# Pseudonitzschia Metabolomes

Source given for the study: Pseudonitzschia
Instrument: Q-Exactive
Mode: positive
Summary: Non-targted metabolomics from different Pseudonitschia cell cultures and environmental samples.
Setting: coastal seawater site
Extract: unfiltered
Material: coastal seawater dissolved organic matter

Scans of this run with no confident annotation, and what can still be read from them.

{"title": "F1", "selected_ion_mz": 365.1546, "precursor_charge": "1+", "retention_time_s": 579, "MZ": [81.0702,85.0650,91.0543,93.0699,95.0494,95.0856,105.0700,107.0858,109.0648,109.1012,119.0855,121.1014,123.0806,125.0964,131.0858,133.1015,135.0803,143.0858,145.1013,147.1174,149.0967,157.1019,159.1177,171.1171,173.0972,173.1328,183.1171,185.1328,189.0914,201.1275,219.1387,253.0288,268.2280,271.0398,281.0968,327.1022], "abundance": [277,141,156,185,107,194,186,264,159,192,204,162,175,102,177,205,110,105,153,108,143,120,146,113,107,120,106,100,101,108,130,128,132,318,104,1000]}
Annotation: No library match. Formula: undetermined. By mass alone: 173.1328 C13H17+, 171.1171 C13H15+, 157.1019 C12H13+, 149.0967 C10H13O+, 147.1174 C11H15+, 145.1013 C11H13+, 143.0858 C11H11+, 135.0803 C9H11O+, 133.1015 C10H13+, 131.0858 C10H11+, 125.0964 C8H13O+, 123.0806 C8H11O+, 121.1014 C9H13+, 119.0855 C9H11+, 109.1012 C8H13+, 109.0648 C7H9O+, 107.0858 C8H11+, 105.0700 C8H9+, 95.0856 C7H11+, 95.0494 C6H7O+, 93.0699 C7H9+, 91.0543 C7H7+, 85.0650 C5H9O+, 81.0702 C6H9+.

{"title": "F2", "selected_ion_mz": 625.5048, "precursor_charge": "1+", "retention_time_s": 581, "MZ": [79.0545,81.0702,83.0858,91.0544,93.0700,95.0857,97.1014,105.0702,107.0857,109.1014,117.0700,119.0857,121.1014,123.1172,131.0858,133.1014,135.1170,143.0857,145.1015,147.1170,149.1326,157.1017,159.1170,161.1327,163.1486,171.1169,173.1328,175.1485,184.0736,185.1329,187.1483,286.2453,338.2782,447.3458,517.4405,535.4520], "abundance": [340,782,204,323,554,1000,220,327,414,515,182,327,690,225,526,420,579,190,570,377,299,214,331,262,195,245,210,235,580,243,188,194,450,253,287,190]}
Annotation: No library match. Formula: undetermined. By mass alone: 173.1328 C13H17+, 171.1169 C13H15+, 163.1486 C12H19+, 161.1327 C12H17+, 159.1170 C12H15+, 157.1017 C12H13+, 149.1326 C11H17+, 147.1170 C11H15+, 145.1015 C11H13+, 143.0857 C11H11+, 135.1170 C10H15+, 133.1014 C10H13+, 131.0858 C10H11+, 123.1172 C9H15+, 121.1014 C9H13+, 119.0857 C9H11+, 117.0700 C9H9+, 109.1014 C8H13+, 107.0857 C8H11+, 105.0702 C8H9+, 97.1014 C7H13+, 95.0857 C7H11+, 93.0700 C7H9+, 91.0544 C7H7+, 83.0858 C6H11+, 81.0702 C6H9+, 79.0545 C6H7+.

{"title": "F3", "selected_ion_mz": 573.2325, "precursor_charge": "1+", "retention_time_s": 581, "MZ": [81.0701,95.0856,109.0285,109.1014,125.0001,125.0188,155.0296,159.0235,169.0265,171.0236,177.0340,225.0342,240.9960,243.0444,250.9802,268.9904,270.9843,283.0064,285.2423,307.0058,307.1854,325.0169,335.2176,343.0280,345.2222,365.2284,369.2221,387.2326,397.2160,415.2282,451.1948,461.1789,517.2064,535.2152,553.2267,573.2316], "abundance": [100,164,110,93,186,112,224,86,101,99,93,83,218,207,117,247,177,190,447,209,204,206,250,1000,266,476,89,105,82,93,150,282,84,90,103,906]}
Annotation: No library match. Formula: undetermined. By mass alone: 109.1014 C8H13+, 109.0285 C6H5O2+, 95.0856 C7H11+, 81.0701 C6H9+.

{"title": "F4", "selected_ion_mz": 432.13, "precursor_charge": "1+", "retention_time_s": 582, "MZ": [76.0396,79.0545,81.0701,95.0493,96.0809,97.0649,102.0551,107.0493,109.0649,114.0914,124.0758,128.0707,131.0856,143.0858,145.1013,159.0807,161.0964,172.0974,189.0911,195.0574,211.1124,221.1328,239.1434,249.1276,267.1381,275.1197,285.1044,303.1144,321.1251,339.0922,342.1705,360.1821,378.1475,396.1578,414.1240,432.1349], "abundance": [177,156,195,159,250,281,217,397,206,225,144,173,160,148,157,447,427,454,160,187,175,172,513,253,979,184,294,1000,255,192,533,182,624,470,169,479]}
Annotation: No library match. Formula: undetermined. By mass alone: 172.0974 C8H14NO3+, 145.1013 C11H13+, 143.0858 C11H11+, 131.0856 C10H11+, 128.0707 C6H10NO2+, 124.0758 C7H10NO+, 114.0914 C6H12NO+, 109.0649 C7H9O+, 107.0493 C7H7O+, 102.0551 C4H8NO2+, 97.0649 C6H9O+, 96.0809 C6H10N+, 95.0493 C6H7O+, 81.0701 C6H9+, 79.0545 C6H7+, 76.0396 C2H6NO2+.

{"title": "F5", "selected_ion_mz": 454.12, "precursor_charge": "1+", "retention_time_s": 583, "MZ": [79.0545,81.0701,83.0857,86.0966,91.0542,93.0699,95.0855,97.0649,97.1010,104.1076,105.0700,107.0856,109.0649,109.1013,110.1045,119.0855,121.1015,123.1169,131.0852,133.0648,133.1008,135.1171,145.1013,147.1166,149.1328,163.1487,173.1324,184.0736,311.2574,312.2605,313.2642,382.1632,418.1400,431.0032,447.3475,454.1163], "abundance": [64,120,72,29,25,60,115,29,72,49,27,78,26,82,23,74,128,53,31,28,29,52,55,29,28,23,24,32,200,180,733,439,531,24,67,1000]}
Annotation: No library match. Formula: undetermined. By mass alone: 145.1013 C11H13+, 135.1171 C10H15+, 123.1169 C9H15+, 121.1015 C9H13+, 119.0855 C9H11+, 109.1013 C8H13+, 107.0856 C8H11+, 104.1076 C5H14NO+, 97.1010 C7H13+, 95.0855 C7H11+, 93.0699 C7H9+, 83.0857 C6H11+, 81.0701 C6H9+, 79.0545 C6H7+.

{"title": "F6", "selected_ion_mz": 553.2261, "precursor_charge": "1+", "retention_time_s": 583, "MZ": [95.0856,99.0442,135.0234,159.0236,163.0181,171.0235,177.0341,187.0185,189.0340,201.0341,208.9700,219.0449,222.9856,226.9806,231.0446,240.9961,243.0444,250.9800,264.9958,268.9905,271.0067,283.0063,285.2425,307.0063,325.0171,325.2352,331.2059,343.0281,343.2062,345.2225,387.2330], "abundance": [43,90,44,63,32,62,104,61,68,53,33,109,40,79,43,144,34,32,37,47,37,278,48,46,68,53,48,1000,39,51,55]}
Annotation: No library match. Formula: undetermined. By mass alone: 99.0442 C5H7O2+.

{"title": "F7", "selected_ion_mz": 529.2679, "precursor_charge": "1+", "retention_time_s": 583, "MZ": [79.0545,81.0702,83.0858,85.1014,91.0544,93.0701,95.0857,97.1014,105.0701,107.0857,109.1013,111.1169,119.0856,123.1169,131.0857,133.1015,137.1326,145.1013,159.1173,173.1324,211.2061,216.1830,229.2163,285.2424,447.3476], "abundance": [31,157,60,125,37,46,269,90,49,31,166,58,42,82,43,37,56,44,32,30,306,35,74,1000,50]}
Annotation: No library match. Formula: undetermined. By mass alone: 137.1326 C10H17+, 123.1169 C9H15+, 111.1169 C8H15+, 109.1013 C8H13+, 97.1014 C7H13+, 95.0857 C7H11+, 85.1014 C6H13+, 83.0858 C6H11+, 81.0702 C6H9+.

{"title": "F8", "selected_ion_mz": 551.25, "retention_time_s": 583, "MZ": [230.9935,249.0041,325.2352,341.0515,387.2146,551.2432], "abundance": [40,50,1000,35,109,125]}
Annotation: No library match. Formula: undetermined.

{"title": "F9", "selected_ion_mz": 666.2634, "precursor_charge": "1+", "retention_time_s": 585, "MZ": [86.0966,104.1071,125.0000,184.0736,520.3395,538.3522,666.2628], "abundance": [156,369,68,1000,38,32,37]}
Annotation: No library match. Formula: undetermined. By mass alone: 104.1071 C5H14NO+, 86.0966 C5H12N+.

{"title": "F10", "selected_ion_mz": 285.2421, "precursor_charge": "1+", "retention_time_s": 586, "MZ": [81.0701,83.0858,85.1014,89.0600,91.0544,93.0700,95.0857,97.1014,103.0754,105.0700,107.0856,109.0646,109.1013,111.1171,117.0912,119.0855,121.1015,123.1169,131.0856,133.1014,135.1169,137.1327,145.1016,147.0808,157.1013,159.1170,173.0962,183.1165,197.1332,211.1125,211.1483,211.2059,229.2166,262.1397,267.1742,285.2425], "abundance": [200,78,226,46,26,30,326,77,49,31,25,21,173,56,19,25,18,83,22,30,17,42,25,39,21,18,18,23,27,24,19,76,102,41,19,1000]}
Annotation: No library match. Formula: undetermined. By mass alone: 137.1327 C10H17+, 123.1169 C9H15+, 117.0912 C6H13O2+, 111.1171 C8H15+, 109.1013 C8H13+, 103.0754 C5H11O2+, 97.1014 C7H13+, 95.0857 C7H11+, 89.0600 C4H9O2+, 85.1014 C6H13+, 83.0858 C6H11+, 81.0701 C6H9+.

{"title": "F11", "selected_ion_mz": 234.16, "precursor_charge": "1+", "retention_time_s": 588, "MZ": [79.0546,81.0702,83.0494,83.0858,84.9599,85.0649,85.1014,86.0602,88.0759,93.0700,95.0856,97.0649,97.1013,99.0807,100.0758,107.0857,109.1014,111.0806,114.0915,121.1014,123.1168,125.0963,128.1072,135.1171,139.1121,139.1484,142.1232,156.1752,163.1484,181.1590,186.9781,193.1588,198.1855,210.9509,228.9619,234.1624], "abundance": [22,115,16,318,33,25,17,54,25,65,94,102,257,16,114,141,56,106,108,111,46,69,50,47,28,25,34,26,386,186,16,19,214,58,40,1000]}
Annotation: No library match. Formula: undetermined. By mass alone: 163.1484 C12H19+, 156.1752 C10H22N+, 142.1232 C8H16NO+, 139.1484 C10H19+, 139.1121 C9H15O+, 135.1171 C10H15+, 128.1072 C7H14NO+, 125.0963 C8H13O+, 123.1168 C9H15+, 121.1014 C9H13+, 114.0915 C6H12NO+, 111.0806 C7H11O+, 109.1014 C8H13+, 107.0857 C8H11+, 100.0758 C5H10NO+, 97.1013 C7H13+, 97.0649 C6H9O+, 95.0856 C7H11+, 93.0700 C7H9+, 88.0759 C4H10NO+, 86.0602 C4H8NO+, 85.0649 C5H9O+, 83.0858 C6H11+, 81.0702 C6H9+, 79.0546 C6H7+.

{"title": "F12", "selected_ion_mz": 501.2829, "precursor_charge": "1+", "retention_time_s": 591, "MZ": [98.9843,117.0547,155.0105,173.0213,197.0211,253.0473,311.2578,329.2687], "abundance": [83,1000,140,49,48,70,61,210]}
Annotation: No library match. Formula: undetermined. By mass alone: 117.0547 C5H9O3+.

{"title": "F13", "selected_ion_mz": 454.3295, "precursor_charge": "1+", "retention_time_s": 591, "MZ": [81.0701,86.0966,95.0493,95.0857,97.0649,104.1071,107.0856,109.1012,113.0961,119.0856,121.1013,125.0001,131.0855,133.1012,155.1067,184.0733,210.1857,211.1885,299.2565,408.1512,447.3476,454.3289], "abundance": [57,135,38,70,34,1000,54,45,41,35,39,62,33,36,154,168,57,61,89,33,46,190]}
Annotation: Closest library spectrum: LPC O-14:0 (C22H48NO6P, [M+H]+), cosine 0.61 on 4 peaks; too weak to name it. Formula: undetermined. By mass alone: 155.1067 C9H15O2+, 107.0856 C8H11+, 104.1071 C5H14NO+, 95.0857 C7H11+, 86.0966 C5H12N+, 81.0701 C6H9+.

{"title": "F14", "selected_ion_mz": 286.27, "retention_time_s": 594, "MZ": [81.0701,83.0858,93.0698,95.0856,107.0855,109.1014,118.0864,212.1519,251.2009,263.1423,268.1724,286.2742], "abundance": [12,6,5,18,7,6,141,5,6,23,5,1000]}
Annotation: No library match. Formula: undetermined. By mass alone: 81.0701 C6H9+.

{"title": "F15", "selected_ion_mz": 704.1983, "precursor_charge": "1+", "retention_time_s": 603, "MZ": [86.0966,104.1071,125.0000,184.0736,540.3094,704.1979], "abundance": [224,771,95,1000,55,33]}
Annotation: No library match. Formula: undetermined. By mass alone: 104.1071 C5H14NO+, 86.0966 C5H12N+.
